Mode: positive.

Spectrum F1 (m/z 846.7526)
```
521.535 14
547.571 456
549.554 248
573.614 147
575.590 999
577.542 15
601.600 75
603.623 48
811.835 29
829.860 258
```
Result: Ion formula probably C53H100NO6+. This scan alone may not settle the call. Retention 27.3 min.

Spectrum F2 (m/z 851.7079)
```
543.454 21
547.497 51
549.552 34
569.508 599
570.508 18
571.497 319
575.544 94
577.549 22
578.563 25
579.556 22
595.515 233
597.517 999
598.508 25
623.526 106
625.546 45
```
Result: Ion formula C53H96NaO6+; adduct and structure open. This scan alone may not settle the call. Retention 27.3 min.

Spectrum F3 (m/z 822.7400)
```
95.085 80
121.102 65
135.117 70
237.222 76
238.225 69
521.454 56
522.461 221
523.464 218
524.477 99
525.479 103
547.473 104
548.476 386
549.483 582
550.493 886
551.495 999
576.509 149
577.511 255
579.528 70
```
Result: Small ions: 135.117 C10H15+, 121.102 C9H13+, 95.085 C7H11+. Retention 27.4 min.

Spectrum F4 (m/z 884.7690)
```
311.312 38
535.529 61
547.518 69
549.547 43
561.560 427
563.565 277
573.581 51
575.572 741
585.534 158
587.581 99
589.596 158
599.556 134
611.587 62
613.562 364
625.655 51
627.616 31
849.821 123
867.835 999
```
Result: Ion formula probably C56H102NO6+. Retention 27.4 min.

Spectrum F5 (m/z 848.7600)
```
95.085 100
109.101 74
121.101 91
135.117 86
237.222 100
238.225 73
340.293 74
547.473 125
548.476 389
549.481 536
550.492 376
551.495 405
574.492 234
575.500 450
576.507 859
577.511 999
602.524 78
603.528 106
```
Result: Ion formula probably C53H100NO6+. What was isolated is the M+2 isotope of that ion. Retention 27.4 min.

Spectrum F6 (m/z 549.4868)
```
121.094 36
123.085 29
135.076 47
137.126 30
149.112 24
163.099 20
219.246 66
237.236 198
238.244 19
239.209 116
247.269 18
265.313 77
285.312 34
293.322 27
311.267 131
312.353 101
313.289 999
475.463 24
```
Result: Ion formula C35H65O4+; adduct and structure open. This scan alone may not settle the call. Much of the strong signal is not assigned to this ion. Retention 27.4 min.

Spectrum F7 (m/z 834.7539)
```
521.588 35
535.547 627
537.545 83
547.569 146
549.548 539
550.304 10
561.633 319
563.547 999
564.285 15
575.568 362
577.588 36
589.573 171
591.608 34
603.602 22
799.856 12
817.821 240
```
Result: Ion formula C52H100NO6+; adduct and structure open. This scan alone may not settle the call. Retention 27.5 min.

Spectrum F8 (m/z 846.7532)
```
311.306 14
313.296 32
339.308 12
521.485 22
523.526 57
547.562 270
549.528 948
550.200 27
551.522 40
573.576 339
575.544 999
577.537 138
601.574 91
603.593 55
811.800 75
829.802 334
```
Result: Ion formula probably C53H100NO6+. This scan alone may not settle the call. Retention 27.5 min.

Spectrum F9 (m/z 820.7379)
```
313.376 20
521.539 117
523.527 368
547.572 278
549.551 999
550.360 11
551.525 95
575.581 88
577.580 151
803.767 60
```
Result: Ion formula C51H98NO6+; adduct and structure open. Likely class: Glycerolipids. This scan alone may not settle the call. Estimated probability 0.95. Retention 27.5 min.

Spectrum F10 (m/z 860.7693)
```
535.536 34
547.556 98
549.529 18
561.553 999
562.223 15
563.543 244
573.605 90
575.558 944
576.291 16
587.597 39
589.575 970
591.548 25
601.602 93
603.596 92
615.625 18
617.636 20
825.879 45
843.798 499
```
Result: Ion formula probably C54H102NO6+. This scan alone may not settle the call. Retention 27.5 min.

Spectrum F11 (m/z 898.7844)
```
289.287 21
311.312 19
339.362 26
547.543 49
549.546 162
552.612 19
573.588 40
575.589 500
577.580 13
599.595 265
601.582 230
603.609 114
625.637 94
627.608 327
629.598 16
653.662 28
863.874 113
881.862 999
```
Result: Ion formula probably C57H104NO6+. This scan alone may not settle the call. Retention 27.5 min.

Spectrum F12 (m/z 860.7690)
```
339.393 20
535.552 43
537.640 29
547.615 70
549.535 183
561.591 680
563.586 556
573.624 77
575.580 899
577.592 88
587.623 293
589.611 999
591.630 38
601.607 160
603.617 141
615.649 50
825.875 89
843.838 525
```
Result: Ion formula probably C54H102NO6+. Retention 27.6 min.

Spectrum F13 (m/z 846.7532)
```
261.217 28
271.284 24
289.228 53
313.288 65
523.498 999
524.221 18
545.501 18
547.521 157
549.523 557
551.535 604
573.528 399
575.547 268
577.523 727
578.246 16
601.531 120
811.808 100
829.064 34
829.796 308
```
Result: Ion formula probably C53H100NO6+. Retention 27.6 min.

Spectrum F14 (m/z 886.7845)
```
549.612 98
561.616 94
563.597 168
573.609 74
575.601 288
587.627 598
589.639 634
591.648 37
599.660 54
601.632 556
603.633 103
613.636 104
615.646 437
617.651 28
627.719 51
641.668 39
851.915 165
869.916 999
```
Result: Ion formula probably C56H104NO6+. Retention 27.6 min.

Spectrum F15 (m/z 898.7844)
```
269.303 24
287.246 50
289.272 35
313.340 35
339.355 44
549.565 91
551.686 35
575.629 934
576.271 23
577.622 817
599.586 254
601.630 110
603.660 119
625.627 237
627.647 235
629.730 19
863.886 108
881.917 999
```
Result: Ion formula probably C57H104NO6+. Retention 27.7 min.

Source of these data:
Organism: Homo sapiens
Mass spectrometer: LTQ Orbitrap Velos
Extract: chloroform/methanol lipid phase (MPLEx)
Time: 8 h
Treatment: mock infection (no virus)
Material: hepatocarcinoma cell line cells
Method: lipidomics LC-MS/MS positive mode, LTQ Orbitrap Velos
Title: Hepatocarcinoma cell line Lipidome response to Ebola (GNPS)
